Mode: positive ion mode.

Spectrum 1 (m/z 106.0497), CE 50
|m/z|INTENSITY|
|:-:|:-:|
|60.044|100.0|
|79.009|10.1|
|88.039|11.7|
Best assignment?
Likely formula C3H7NO3 ([M+H]+, ion C3H8NO3+). (p = 0.89). Elutes at 823 s.
Peak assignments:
  m/z 60.044 C2H6NO+
  m/z 88.039 C3H6NO2+
Ranked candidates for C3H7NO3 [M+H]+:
  SERINE, NC(CO)C(=O)O, p=42%
  1-amino-1,3-dihydroxypropan-2-one, NC(O)C(=O)CO, p=8%
  none of these, p=50%

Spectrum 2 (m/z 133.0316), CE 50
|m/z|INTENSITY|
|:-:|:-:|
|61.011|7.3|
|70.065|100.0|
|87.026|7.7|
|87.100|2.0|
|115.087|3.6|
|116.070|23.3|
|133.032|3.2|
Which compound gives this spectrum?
Unknown. The spectrum may be mixed. Elutes at 824 s.

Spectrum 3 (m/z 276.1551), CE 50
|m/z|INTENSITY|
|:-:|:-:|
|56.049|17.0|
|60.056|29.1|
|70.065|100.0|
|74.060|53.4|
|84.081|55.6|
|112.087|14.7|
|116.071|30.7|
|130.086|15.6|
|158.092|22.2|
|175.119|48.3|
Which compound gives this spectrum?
Ion formula probably C11H22N3O5+. (p = 0.57) The spectrum may be mixed. Elutes at 825 s.
Peak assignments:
  m/z 56.049 C3H6N+
  m/z 70.065 C4H8N+
  m/z 74.060 C3H8NO+
  m/z 84.081 C5H10N+
  m/z 112.087 C5H10N3+
  m/z 116.071 C5H10NO2+
  m/z 130.086 C6H12NO2+
  m/z 158.092 C6H12N3O2+

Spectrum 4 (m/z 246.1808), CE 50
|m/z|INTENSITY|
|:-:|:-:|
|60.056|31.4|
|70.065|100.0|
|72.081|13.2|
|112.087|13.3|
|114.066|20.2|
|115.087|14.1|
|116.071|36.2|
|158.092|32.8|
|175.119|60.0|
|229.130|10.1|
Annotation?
Likely formula C11H23N3O3 ([M+H]+, ion C11H24N3O3+). Likely class: Carboxylic acids and derivatives. (p = 0.88) The spectrum may be mixed. Elutes at 822 s.
Peak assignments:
  m/z 70.065 C4H8N+
  m/z 72.081 C4H10N+
  m/z 112.087 C5H10N3+
  m/z 114.066 C4H8N3O+
  m/z 115.087 C5H11N2O+
  m/z 116.071 C5H10NO2+
  m/z 158.092 C6H12N3O2+

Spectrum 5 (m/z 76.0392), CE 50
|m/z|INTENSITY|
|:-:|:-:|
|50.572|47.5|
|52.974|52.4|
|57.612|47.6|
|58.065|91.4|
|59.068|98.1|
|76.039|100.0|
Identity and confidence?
Ion formula probably C2H6NO2+. Much of the strong signal is not assigned to this ion. Elutes at 824 s.

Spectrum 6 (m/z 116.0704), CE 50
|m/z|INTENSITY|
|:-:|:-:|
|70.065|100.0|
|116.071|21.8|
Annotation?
Likely Proline, O=C(O)C1CCCN1 (C5H9NO2, [M+H]+). Likely class: Carboxylic acids and derivatives. This scan alone may not settle the call. (p = 0.86). Elutes at 825 s.
Peak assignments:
  m/z 70.065 C4H8N+ pyrrolinium (proline/pyrrolidine immonium)
  m/z 116.071 C5H10NO2+ (precursor)
Ranked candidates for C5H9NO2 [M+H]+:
  Proline, O=C(O)C1CCCN1, p=86%
  none of these, p=14%

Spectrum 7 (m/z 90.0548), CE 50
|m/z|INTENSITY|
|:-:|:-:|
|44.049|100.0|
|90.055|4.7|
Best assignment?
[M+H]+ of C3H7NO2; best candidate, uncertain: Alanine, CC(N)C(=O)O. Likely class: Carboxylic acids and derivatives. (p = 0.51). Elutes at 824 s.
Peak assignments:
  m/z 44.049 C2H6N+
  m/z 90.055 C3H8NO2+ (precursor)
Ranked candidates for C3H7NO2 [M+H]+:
  Alanine, CC(N)C(=O)O, p=51%
  Sarcosine, CNCC(=O)O, p=13%
  none of these, p=36%

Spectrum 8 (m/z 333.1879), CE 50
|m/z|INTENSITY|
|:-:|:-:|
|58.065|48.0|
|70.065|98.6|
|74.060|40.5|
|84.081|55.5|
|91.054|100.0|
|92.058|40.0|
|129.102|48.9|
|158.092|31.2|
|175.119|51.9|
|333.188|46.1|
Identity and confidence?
Likely formula C12H24N6O5 ([M+H]+, ion C12H25N6O5+). Likely class: Polypeptides. (p = 0.86). Elutes at 824 s.
Peak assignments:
  m/z 58.065 C3H8N+
  m/z 70.065 C4H8N+
  m/z 74.060 C3H8NO+
  m/z 84.081 C5H10N+
  m/z 91.054 C7H7+
  m/z 129.102 C6H13N2O+
  m/z 158.092 C6H12N3O2+
  m/z 175.119 C6H15N4O2+
  m/z 333.188 C12H25N6O5+ (precursor)

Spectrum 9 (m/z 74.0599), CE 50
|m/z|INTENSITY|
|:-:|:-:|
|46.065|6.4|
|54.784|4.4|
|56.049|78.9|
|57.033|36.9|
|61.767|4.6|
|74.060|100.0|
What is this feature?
Likely formula C3H7NO ([M+H]+, ion C3H8NO+). (p = 0.89). Elutes at 824 s.
Peak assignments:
  m/z 46.065 C2H8N+
  m/z 56.049 C3H6N+
  m/z 57.033 C3H5O+
  m/z 74.060 C3H8NO+ (precursor)
Ranked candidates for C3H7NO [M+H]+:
  Aminoacetone, CC(=O)CN, p=39%
  Propanamide, CCC(N)=O, p=9%
  2-aminoprop-2-en-1-ol, C=C(N)CO, p=3%
  none of these, p=49%

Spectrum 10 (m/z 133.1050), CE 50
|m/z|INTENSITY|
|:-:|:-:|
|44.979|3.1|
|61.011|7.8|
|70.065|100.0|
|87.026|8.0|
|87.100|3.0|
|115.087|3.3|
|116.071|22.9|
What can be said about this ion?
Likely formula C6H13NO2 ([M+H]+, ion C6H14NO2+). What was isolated is the M+1 isotope of that ion. (p = 0.77) The spectrum may be mixed. Elutes at 825 s.

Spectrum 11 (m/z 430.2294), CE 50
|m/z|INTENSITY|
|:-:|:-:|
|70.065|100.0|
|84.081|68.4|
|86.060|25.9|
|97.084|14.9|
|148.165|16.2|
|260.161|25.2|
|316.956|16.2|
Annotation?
By mass alone: 86.060 C4H8NO+, 84.081 C5H10N+, 70.065 C4H8N+. Commonly read as 84.081 (lysine or pipecolate immonium), 70.065 (proline immonium), though other structures fit. Elutes at 825 s.

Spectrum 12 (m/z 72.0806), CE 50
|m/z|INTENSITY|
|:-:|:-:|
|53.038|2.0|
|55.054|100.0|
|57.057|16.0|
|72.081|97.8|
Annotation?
Ion formula C4H10N+; adduct and structure open. (p = 1.00). Elutes at 825 s.
Peak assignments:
  m/z 55.054 C4H7+
  m/z 72.081 C4H10N+ (precursor)

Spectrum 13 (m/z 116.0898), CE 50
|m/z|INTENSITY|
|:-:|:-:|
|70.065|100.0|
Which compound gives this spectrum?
Ion formula C5H11N2O+; adduct and structure open. Likely class: Carboxylic acids and derivatives. What was isolated is the M+1 isotope of that ion. (p = 0.98) The spectrum may be mixed. Elutes at 825 s.

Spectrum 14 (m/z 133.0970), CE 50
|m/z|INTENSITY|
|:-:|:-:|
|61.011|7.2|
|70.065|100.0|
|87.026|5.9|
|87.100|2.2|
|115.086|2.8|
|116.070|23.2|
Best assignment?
Likely Ornithine, NCCCC(N)C(=O)O (C5H12N2O2, [M+H]+). Likely class: Carboxylic acids and derivatives. (p = 0.82). Elutes at 824 s.
Peak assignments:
  m/z 70.065 C4H8N+
  m/z 116.070 C5H10NO2+
Ranked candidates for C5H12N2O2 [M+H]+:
  Ornithine, NCCCC(N)C(=O)O, p=82%
  none of these, p=18%

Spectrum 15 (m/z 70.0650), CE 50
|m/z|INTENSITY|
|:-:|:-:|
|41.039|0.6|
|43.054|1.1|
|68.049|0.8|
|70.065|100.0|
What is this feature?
Ion formula C4H8N+; adduct and structure open. May be an in-source fragment. (p = 0.99). Elutes at 825 s.
Peak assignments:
  m/z 41.039 C3H5+
  m/z 43.054 C3H7+
  m/z 70.065 C4H8N+ (precursor)

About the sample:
Sample origin: Escherichia coli
Mass spectrometer: Thermo Orbitrap Exploris 240
Sample metadata: time: 4 h; strain: clinical isolate; material: culture supernatant; treatment: untreated growth control
Dataset: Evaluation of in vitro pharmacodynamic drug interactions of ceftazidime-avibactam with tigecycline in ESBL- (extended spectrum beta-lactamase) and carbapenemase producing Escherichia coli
